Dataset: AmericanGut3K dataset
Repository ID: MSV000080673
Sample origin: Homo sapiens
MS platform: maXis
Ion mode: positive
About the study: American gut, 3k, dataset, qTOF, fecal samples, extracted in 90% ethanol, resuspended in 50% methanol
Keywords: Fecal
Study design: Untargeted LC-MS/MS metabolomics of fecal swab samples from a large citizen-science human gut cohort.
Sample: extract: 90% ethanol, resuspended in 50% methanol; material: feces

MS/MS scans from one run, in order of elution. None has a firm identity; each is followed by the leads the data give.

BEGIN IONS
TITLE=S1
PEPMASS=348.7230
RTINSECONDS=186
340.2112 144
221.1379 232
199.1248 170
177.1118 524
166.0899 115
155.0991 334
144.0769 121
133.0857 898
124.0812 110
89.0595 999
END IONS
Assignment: Small ions: 89.0595 C4H9O2+.

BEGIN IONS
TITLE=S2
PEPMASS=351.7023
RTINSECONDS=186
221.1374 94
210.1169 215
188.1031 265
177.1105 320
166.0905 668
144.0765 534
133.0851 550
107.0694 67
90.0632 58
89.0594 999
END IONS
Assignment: Small ions: 107.0694 C4H11O3+, 89.0594 C4H9O2+.

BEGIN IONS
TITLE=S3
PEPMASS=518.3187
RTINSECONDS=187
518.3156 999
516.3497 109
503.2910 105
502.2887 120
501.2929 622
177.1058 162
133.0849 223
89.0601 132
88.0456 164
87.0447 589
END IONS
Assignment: Ion formula probably C22H48NO12+.

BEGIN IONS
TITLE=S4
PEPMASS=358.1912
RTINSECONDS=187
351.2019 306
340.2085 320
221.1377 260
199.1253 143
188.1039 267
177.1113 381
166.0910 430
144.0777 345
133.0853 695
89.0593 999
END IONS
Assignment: Small ions: 89.0593 C4H9O2+.

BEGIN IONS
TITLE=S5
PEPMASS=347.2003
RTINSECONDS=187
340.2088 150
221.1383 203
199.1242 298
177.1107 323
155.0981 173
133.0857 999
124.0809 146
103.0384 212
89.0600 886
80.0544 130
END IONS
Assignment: Probably not a sample metabolite as such: magnesium adduct ion, MgC18H31N2OS+.

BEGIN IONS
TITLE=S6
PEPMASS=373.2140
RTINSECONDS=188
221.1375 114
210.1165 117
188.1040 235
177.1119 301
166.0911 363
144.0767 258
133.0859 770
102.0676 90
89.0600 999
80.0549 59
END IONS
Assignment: Probably not a sample metabolite as such: magnesium adduct ion, MgC11H33N4O8+.

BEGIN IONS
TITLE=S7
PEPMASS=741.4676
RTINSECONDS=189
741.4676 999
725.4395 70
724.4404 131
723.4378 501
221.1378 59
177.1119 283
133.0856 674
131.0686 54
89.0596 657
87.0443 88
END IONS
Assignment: Small ions: 89.0596 C4H9O2+, 87.0443 C4H7O2+.

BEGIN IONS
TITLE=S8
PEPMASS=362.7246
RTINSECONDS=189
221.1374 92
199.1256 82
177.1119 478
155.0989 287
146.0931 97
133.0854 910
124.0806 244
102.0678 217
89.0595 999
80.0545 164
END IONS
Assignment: Small ions: 89.0595 C4H9O2+.

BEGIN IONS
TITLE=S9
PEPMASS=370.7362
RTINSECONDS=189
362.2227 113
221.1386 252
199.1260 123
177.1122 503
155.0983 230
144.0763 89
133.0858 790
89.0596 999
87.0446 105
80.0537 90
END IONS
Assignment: Small ions: 89.0596 C4H9O2+, 87.0446 C4H7O2+.

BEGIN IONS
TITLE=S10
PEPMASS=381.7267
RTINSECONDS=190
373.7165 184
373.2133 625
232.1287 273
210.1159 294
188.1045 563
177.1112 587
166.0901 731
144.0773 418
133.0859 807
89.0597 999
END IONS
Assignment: Small ions: 89.0597 C4H9O2+.

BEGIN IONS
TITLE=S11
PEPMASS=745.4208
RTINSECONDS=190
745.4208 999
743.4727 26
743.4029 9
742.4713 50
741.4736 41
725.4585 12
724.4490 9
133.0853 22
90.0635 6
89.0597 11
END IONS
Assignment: Ion formula probably C32H66NaO17+. A better scan would help confirm this.

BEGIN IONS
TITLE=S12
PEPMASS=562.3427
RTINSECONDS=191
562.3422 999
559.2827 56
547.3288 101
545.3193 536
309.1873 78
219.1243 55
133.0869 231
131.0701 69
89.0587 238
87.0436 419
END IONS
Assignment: Ion formula probably C24H52NO13+. A better scan would help confirm this.

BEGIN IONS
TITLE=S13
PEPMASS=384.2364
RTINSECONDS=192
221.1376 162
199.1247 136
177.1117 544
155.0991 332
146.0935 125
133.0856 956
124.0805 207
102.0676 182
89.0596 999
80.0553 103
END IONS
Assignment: Ion formula probably C20H34NO6+. A better scan would help confirm this.
Peak assignments: 221.1376 C10H21O5+; 177.1117 C8H17O4+; 89.0596 C4H9O2+

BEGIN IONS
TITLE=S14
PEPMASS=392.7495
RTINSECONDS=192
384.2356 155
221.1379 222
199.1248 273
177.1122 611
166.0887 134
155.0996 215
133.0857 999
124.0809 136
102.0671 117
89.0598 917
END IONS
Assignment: Small ions: 89.0598 C4H9O2+.

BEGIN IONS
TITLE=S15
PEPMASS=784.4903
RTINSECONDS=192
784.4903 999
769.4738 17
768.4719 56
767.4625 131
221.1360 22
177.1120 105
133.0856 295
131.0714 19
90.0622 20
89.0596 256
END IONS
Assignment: Likely HO-PEG17-OH, OCCOCCOCCOCCOCCOCCOCCOCCOCCOCCOCCOCCOCCOCCOCCOCCOCCO (C34H70O18, [M+NH4]+). Class: Organooxygen compounds.
Peak assignments: 784.4903 C34H74NO18+ precursor; 767.4625 C34H71O18+; 177.1120 C8H17O4+; 89.0596 C4H9O2+
Chance of each structure for C34H70O18 [M+NH4]+: HO-PEG17-OH, OCCOCCOCCOCCOCCOCCOCCOCCOCCOCCOCCOCCOCCOCCOCCOCCOCCO (0.81); other (0.19)
